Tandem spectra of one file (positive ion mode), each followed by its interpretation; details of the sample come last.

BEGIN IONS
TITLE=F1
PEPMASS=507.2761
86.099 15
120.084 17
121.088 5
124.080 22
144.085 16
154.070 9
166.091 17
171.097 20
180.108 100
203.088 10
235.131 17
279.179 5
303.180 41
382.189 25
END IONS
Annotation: Ion formula probably C23H43N2O8S+. A better scan would help confirm this. Retention 5.0 min.

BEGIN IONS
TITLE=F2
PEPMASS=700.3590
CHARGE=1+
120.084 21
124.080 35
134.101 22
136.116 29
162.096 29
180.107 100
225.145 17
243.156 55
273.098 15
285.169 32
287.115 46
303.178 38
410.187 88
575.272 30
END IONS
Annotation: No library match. No formula scored well. Retention 5.5 min.

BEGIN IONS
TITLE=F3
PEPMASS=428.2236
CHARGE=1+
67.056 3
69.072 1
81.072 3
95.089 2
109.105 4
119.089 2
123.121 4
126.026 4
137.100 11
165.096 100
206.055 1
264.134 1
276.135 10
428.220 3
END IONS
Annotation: Ion formula probably C19H35NNaO8+. Another ion of the same compound would help confirm this. Retention 5.5 min.

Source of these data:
Organism or sample type: Mus musculus
Mass spectrometer: Q Exactive
Title: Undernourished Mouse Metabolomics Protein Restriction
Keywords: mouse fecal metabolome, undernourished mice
